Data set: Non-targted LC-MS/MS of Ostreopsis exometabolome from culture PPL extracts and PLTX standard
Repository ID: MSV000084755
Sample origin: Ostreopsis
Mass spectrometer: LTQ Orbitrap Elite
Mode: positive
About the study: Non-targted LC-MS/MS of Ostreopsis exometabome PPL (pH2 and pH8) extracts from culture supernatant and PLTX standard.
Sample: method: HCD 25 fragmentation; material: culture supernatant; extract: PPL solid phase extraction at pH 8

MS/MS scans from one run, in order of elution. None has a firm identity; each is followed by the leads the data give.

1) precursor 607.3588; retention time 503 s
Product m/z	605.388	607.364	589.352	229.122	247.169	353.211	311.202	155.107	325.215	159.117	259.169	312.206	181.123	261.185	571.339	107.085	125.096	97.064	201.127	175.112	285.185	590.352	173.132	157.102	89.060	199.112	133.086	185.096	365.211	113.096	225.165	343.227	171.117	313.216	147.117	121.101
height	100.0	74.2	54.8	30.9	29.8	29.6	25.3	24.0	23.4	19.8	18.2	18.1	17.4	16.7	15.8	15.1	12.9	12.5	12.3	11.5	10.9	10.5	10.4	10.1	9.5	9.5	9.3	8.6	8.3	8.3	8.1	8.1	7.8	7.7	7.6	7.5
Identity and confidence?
Fragments with one fitting formula: 173.132 C13H17+, 159.117 C12H15+, 157.102 C12H13+, 155.107 C9H15O2+, 147.117 C11H15+, 121.101 C9H13+, 113.096 C7H13O+, 107.085 C8H11+, 89.060 C4H9O2+.

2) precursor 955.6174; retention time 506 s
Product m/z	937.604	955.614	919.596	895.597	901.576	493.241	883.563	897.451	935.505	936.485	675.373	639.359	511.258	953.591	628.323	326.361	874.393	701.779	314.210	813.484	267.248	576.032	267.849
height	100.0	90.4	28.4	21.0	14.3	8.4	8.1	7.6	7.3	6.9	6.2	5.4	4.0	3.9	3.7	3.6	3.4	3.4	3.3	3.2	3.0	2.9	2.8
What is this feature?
Neutral losses: H2O to 937.604, 2 H2O to 919.596, C2H4O2 to 895.597.

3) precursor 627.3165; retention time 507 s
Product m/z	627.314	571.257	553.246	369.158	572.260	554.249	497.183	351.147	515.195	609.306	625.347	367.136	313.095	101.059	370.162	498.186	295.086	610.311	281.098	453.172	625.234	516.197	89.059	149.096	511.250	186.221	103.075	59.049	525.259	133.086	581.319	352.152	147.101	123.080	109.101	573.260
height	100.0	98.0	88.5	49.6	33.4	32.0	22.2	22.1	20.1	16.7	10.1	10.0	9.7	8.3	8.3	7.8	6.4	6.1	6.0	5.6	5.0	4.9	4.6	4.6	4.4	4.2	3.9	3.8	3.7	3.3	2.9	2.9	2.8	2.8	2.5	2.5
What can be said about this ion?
Neutral losses: H2O to 609.306. Ranked ion formulas (unconfirmed): C30H52NaO10S+ (score 0.53, explains 85%). If right, neutral C30H52O10S, [M+Na]+. Assuming C30H52NaO10S+: fragment formulas: 609.306 C30H50NaO9S+, 571.257 C26H44NaO10S+, 553.246 C26H42NaO9S+, 497.183 C22H34NaO9S+, 453.172 C20H30NaO10+, 369.158 C15H29O8S+, 367.136 C16H24NaO8+, 351.147 C15H27O7S+, 313.095 C11H21O8S+, 295.086 C11H19O7S+, 149.096 C10H13O+, 101.059 C5H9O2+, 89.059 C4H9O2+.

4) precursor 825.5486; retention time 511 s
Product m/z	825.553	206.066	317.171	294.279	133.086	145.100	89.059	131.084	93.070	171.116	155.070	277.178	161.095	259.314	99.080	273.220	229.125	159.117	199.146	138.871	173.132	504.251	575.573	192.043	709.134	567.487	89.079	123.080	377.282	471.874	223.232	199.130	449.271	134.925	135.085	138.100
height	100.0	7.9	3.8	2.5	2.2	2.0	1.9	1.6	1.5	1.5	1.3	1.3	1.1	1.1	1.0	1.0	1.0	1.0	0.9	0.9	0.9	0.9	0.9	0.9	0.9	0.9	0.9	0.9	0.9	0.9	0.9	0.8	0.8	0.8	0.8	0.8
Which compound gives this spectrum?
Fragments with one fitting formula: 173.132 C13H17+, 171.116 C13H15+, 159.117 C12H15+, 145.100 C11H13+, 123.080 C8H11O+, 93.070 C7H9+, 89.059 C4H9O2+.

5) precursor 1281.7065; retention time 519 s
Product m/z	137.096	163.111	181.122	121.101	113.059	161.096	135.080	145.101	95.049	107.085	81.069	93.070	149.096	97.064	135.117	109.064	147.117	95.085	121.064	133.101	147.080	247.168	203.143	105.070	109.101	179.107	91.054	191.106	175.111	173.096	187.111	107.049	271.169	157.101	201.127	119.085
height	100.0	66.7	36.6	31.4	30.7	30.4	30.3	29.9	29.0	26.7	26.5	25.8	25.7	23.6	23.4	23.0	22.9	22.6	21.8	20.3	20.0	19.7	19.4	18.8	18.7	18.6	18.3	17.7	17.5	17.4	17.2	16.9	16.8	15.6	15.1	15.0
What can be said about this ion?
Fragments with one fitting formula: 157.101 C12H13+, 149.096 C10H13O+, 147.117 C11H15+, 145.101 C11H13+, 135.117 C10H15+, 135.080 C9H11O+, 121.101 C9H13+, 119.085 C9H11+, 109.101 C8H13+, 107.085 C8H11+, 105.070 C8H9+, 95.085 C7H11+, 93.070 C7H9+, 91.054 C7H7+, 81.069 C6H9+.

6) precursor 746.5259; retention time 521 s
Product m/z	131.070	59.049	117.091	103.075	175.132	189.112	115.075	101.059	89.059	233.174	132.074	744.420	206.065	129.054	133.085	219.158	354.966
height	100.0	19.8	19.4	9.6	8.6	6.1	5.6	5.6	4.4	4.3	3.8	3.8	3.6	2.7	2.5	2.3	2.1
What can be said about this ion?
Ion C36H76NO14+, likely [M+NH4]+ of C36H72O14; structure open.
Possible structures for C36H72O14 [M+NH4]+ (probability): CC(O)COC(C)COC(C)COC(C)COC(C)COC(C)COC(C)COC(C)COC(C)COC(C)COC(C)COC(C)C(=O)O (in silico): 0.10; CC(O)COC(C)COC(C)COC(C)COC(C)COC(C)COC(C)COC(C)COC(C)COC(C)COC(C)COCCC(=O)O: 0.05; none of these: 0.85
Peaks: 59.049 = C3H7O+; 89.059 = C4H9O2+; 101.059 = C5H9O2+; 103.075 = C5H11O2+; 115.075 = C6H11O2+; 117.091 = C6H13O2+; 131.070 = C6H11O3+; 175.132 = C9H19O3+; 189.112 = C9H17O4+; 233.174 = C12H25O4+

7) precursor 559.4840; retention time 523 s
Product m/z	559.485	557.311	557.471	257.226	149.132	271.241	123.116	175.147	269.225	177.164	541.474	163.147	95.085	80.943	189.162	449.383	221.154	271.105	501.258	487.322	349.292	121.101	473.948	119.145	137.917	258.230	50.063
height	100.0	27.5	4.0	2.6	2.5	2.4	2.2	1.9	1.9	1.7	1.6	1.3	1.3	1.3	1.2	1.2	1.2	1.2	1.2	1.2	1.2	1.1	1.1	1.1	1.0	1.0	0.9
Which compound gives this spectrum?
Fragments with one fitting formula: 149.132 C11H17+, 123.116 C9H15+.

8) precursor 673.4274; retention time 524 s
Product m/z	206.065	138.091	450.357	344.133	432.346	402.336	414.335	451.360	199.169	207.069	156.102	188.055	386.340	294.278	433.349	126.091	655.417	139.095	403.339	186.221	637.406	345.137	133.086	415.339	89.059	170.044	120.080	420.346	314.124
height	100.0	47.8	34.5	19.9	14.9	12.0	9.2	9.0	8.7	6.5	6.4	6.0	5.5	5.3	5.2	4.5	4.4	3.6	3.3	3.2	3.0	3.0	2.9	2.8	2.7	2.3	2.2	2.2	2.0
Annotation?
Fragments with one fitting formula: 156.102 C8H14NO2+, 138.091 C8H12NO+.

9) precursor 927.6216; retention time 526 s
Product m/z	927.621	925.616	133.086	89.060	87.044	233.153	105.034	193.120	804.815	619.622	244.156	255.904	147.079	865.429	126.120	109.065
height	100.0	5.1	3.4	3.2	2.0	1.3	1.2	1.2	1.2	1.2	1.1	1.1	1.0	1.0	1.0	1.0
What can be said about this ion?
Fragments with one fitting formula: 109.065 C7H9O+, 89.060 C4H9O2+, 87.044 C4H7O2+.

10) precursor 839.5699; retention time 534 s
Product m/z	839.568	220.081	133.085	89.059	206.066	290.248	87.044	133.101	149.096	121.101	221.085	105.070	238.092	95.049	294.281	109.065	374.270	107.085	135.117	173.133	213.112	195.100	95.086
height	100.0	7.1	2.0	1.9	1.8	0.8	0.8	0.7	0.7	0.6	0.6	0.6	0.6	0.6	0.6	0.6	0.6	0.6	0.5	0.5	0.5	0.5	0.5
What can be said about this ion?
Fragments with one fitting formula: 173.133 C13H17+, 149.096 C10H13O+, 135.117 C10H15+, 121.101 C9H13+, 109.065 C7H9O+, 107.085 C8H11+, 105.070 C8H9+, 95.086 C7H11+, 89.059 C4H9O2+, 87.044 C4H7O2+.

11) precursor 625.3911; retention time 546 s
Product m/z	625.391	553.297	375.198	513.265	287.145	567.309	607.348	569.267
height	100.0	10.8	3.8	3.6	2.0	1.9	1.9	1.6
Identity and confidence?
Ion C32H58NaO10+, likely [M+Na]+ of C32H58O10; structure open. Class: Benzene and substituted derivatives. This scan alone may not settle the call.
Possible structures for C32H58O10 [M+Na]+ (probability): Igepal CA, CC(C)(C)CC(C)(C)c1ccc(OCCOCCOCCOCCOCCOCCOCCOCCOCCO)cc1: 0.38; none of these: 0.62
Peaks: 287.145 = C12H24NaO6+; 375.198 = C16H32NaO8+; 513.265 = C24H42NaO10+; 553.297 = C27H46NaO10+ (loss of C5H12); 625.391 = precursor

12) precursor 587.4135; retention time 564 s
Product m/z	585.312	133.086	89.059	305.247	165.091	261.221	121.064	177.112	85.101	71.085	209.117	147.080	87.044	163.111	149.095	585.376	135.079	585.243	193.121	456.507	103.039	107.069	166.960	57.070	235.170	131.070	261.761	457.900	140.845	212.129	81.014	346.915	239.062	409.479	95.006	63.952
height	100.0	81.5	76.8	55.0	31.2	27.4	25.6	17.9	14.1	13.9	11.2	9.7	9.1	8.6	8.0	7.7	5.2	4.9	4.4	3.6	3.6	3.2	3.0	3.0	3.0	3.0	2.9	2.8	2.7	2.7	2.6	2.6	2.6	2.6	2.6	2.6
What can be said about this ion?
Ion C32H59O9+, likely [M+H]+ of C32H58O9; structure open.
Possible structures for C32H58O9 [M+H]+ (probability): CCCCCCCCCCc1ccc(OCCOCCOCCOCCOCCOCCOCCOCCO)cc1 (in silico): 0.13; none of these: 0.87
Peaks: 71.085 = C5H11+; 85.101 = C6H13+; 87.044 = C4H7O2+; 121.064 = C8H9O+; 135.079 = C9H11O+; 147.080 = C10H11O+; 149.095 = C10H13O+; 163.111 = C11H15O+; 165.091 = C10H13O2+; 209.117 = C12H17O3+; 261.221 = C18H29O+; 305.247 = C20H33O2+

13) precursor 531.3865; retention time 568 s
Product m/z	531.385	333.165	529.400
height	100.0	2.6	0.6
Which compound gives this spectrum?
Ion formula C27H56NaO8+; adduct and structure open. This ion alone may not settle the call.

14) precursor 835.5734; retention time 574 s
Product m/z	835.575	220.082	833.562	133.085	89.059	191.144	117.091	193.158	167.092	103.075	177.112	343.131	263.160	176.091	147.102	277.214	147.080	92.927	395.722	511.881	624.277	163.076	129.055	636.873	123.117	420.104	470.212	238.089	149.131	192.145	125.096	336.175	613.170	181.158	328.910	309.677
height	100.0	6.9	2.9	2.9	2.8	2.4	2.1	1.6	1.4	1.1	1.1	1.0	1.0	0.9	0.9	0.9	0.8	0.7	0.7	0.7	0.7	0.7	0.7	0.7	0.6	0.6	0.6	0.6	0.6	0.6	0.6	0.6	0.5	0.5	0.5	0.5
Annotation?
Fragments with one fitting formula: 149.131 C11H17+, 147.102 C7H15O3+, 129.055 C6H9O3+, 125.096 C8H13O+, 123.117 C9H15+, 117.091 C6H13O2+, 89.059 C4H9O2+.

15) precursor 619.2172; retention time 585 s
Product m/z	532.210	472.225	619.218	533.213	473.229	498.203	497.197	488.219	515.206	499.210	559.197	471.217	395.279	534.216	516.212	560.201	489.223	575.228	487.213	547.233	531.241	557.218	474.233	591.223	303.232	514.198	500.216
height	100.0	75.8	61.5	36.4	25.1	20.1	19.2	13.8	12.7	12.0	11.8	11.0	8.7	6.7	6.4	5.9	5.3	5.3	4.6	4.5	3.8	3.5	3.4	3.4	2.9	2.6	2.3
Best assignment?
Ion formula probably C35H31N4O7+.
Peaks: 472.225 = C33H30NO2+; 498.203 = C29H28N3O5+; 532.210 = C34H30NO5+ (loss of CHN3O2); 547.233 = C33H31N4O4+ (loss of C2O3); 559.197 = C33H27N4O5+ (loss of C2H4O2); 575.228 = C34H31N4O5+ (loss of CO2); 619.218 = precursor

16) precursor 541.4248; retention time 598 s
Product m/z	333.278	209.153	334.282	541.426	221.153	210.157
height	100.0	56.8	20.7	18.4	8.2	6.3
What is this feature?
Ion formula probably C35H57O4+.
Peaks: 209.153 = C13H21O2+; 221.153 = C14H21O2+; 333.278 = C22H37O2+; 541.426 = precursor
